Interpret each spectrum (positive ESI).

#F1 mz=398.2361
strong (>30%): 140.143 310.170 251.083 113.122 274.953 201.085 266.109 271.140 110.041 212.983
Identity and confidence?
Ion formula probably C17H36NO9+. Another ion of the same compound would help confirm this. RT 4.7 min.

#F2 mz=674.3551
strong (>30%): 133.085 [C6H13O3+] 111.044 [C6H7O2+] 99.044 [C5H7O2+] 155.070 [C8H11O3+]
medium (5-30%): 125.059 [C7H9O2+] 129.054 [C6H9O3+] 131.070 [C6H11O3+] 137.059 [C8H9O2+] 113.059 [C6H9O2+] 95.049 [C6H7O+] 177.111 [C8H17O4+] 117.090 [C6H13O2+] 133.049 [C5H9O4+] 173.080 [C8H13O4+] 199.095 [C10H15O4+] 175.096 [C8H15O4+]
weak (<5%): 115.076 [C6H11O2+] 215.128 [C11H19O4+]
Which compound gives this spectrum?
C29H56NO16+; most likely C29H52O16 as [M+NH4]+. No structure assigned. (p = 0.85). RT 4.7 min.

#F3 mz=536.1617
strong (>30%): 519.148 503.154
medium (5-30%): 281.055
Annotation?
Likely siloxane background ion. This scan alone may not settle the call. (p = 0.93). RT 4.7 min.

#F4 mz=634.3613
strong (>30%): 133.085 [C6H13O3+]
medium (5-30%): 177.111 [C8H17O4+] 133.049 [C5H9O4+] 131.070 [C6H11O3+] 117.091 [C6H13O2+] 221.101 [C9H17O6+] 634.362 [C27H56NO15+ precursor]
weak (<5%): 175.096 [C8H15O4+] 159.101 [C8H15O3+] 115.075 [C6H11O2+] 113.060 177.075
Best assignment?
C27H56NO15+; most likely C27H52O15 as [M+NH4]+. No structure assigned. (p = 0.88). RT 4.8 min.
Chance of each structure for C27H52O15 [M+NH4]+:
- C=COCCOCCOCCOCCOCCOCCOCCOCCOCCOCCOCCOCCOC(=O)O (in silico) 0.09
- CC(=O)OCCOCCOCCOCCOCCOCCOCCOCCOCCOCCOCCOCCC(=O)O 0.03
- C=COC(=O)OCCOCCOCCOCCOCCOCCOCCOCCOCCOCCOCCOCCO (in silico) 0.03
- other 0.85

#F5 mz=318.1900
strong (>30%): 99.044 [C5H7O2+] 157.085 [C8H13O3+] 102.091 97.065 [C6H9O+] 115.075 [C6H11O2+]
medium (5-30%): 103.094 101.059 [C5H9O2+] 113.059 [C6H9O2+] 123.080 [C8H11O+] 124.120 123.116 [C9H15+] 95.085 [C7H11+] 125.059 [C7H9O2+] 109.065 [C7H9O+] 137.095 [C9H13O+] 145.048 [C6H9O4+] 111.079 [C7H11O+]
weak (<5%): 283.154 [C15H23O5+]
Annotation?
Ion formula probably C15H28NO6+. (p = 0.50). RT 4.8 min.

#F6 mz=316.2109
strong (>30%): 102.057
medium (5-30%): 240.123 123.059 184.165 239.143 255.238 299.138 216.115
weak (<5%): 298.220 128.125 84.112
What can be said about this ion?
Composition C16H30NO5+; not identified further. This scan alone may not settle the call. Some main peaks are unassigned, so the spectrum may be mixed. RT 4.9 min.

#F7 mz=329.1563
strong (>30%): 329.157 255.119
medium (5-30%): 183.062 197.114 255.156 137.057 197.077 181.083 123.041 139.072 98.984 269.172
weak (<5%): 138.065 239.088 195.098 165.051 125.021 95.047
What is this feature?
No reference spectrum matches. Formula candidates: C14H26NaO7+ (score 0.13, explains 100%). Losses from the precursor: C2H2O3 to 255.156, C5H8O4 to 197.114. RT 4.9 min.

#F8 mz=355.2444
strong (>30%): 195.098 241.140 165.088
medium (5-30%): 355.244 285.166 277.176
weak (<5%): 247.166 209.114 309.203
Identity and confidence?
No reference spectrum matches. No confident formula. RT 4.9 min.

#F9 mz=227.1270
strong (>30%): 167.106 [C10H15O2+] 191.106 [C12H15O2+] 209.117 [C12H17O3+]
medium (5-30%): 181.122 [C11H17O2+] 123.080 [C8H11O+] 149.096 [C10H13O+] 121.101 [C9H13+] 163.111 [C11H15O+] 113.059 [C6H9O2+] 140.143 139.111 [C9H15O+] 135.080 [C9H11O+] 151.072 107.085 [C8H11+] 99.092 169.085 [C9H13O3+] 177.090 [C11H13O2+] 109.065 [C7H9O+]
Annotation?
C12H19O4+; most likely C12H18O4 as [M+H]+. No structure assigned. (p = 0.90). RT 5.0 min.

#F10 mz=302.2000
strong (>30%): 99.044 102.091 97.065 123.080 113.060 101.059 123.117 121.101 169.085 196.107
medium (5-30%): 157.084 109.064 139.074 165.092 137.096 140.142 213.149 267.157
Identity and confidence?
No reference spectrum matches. No confident formula. Low-mass fragments fit 140.142 C9H18N+, 123.117 C9H15+, 121.101 C9H13+. RT 5.0 min.

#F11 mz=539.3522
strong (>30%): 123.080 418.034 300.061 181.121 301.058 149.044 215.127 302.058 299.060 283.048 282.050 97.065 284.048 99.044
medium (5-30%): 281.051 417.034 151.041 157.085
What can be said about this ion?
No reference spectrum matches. No confident formula. RT 5.1 min.

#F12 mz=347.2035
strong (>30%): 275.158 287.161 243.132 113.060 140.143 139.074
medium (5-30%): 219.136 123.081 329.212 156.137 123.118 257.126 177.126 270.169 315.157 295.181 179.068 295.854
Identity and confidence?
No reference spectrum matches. No confident formula. Low-mass fragments fit 140.143 C9H18N+, 123.118 C9H15+. RT 5.1 min.

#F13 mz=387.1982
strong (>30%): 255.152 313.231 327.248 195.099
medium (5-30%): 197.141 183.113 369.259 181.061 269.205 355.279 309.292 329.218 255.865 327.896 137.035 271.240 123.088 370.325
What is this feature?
Ion formula probably C17H32NaO8+. This scan alone may not settle the call. Some main peaks are unassigned, so the spectrum may be mixed. RT 5.2 min.

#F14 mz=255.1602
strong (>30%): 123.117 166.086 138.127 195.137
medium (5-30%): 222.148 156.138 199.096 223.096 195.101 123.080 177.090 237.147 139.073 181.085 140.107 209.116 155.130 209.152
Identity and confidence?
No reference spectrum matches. No confident formula. Low-mass fragments fit 138.127 C9H16N+, 123.117 C9H15+. RT 5.2 min.

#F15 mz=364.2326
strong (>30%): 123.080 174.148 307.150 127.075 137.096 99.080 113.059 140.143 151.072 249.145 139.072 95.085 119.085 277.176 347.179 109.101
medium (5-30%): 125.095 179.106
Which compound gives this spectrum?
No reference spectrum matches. No confident formula. Low-mass fragments fit 140.143 C9H18N+, 119.085 C9H11+, 109.101 C8H13+, 95.085 C7H11+. RT 5.2 min.

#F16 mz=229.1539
strong (>30%): 229.154 [C11H21N2O3+ precursor] 155.070 [C8H11O3+] 169.133 [C9H17N2O+] 96.081 [C6H10N+]
medium (5-30%): 123.116 [C9H15+] 112.075 [C6H10NO+] 193.121 127.038 [C6H7O3+] 102.055 [C4H8NO2+] 168.138 [C10H18NO+] 154.122 [C9H16NO+] 140.143 [C9H18N+] 201.127 138.127 [C9H16N+] 187.111 114.091 [C6H12NO+] 116.070 [C5H10NO2+] 173.095
Identity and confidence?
C11H21N2O3+; most likely C11H20N2O3 as [M+H]+. No structure assigned. (p = 0.87). RT 5.3 min.

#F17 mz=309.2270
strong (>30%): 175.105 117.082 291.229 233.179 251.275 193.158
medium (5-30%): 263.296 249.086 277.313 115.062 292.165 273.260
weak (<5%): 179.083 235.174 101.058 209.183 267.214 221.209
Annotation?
Ion formula probably C15H33O6+. This scan alone may not settle the call. Some main peaks are unassigned, so the spectrum may be mixed. RT 5.3 min.

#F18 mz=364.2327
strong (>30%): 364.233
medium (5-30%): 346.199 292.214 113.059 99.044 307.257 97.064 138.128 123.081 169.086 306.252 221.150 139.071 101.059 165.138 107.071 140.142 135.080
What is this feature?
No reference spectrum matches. No confident formula. Low-mass fragments fit 165.138 C10H17N2+, 140.142 C9H18N+, 138.128 C9H16N+. RT 5.4 min.

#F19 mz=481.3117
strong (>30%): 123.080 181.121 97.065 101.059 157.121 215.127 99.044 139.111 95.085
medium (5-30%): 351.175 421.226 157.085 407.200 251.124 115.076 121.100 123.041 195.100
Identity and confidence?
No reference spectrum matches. No confident formula. Low-mass fragments fit 95.085 C7H11+. RT 5.4 min.

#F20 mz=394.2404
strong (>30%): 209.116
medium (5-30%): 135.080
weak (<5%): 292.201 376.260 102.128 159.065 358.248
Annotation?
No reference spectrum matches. Formula candidates: C22H36NO3S+ (score 0.58, explains 83%). The first would be C22H35NO3S as [M+H]+. If C22H36NO3S+: fragment formulas: 209.116 C12H17O3+, 135.080 C9H11O+. RT 5.5 min.

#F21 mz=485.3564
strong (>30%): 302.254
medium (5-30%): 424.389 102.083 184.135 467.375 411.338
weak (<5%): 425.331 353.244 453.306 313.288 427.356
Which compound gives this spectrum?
[M+H]+ of C26H48N2O6; best candidate, uncertain: CC1(C)CC(OC(=O)CCC(=O)OC2CC(C)(C)N(CCO)C(C)(C)C2)CC(C)(C)N1CCO. This scan alone may not settle the call. (p = 0.67). RT 5.6 min.
Chance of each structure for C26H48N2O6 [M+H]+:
- CC1(C)CC(OC(=O)CCC(=O)OC2CC(C)(C)N(CCO)C(C)(C)C2)CC(C)(C)N1CCO 0.67
- CCON1C(C)(C)CC(OC(=O)CCC(=O)OC2CC(C)(C)N(OCC)C(C)(C)C2)CC1(C)C 0.04
- other 0.29

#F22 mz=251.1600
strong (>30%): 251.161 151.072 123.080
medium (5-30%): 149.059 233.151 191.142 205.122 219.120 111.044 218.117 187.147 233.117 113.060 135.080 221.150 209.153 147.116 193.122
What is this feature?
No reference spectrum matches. No confident formula. RT 5.7 min.

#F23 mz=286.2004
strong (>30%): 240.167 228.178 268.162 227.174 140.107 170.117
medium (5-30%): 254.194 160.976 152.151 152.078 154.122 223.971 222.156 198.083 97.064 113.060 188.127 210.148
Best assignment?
Ion formula probably C15H28NO4+. Another ion of the same compound would help confirm this. Some main peaks are unassigned, so the spectrum may be mixed. RT 5.8 min.

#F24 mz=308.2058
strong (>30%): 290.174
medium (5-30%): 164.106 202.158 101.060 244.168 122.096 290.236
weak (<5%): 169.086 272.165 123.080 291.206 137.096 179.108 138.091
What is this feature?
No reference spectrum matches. Formula candidates: C14H30NO6+ (score 0.47, explains 63%). Low-mass fragments fit 122.096 C8H12N+. RT 5.8 min.

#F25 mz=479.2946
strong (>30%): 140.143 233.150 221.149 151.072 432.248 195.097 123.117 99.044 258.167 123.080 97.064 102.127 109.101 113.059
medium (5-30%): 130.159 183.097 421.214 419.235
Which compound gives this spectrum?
Ion formula probably C27H43O7+. This scan alone may not settle the call. RT 5.8 min.

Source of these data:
Source: Homo sapiens
Instrument: LTQ Orbitrap Velos
Preparation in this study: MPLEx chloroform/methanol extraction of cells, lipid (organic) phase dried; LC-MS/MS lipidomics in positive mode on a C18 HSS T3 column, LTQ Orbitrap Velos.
Run details: method: lipidomics LC-MS/MS, HSST3 column, positive mode; treatment: icMERS-CoV infection; material: primary lung fibroblasts; time: 0 h
Study: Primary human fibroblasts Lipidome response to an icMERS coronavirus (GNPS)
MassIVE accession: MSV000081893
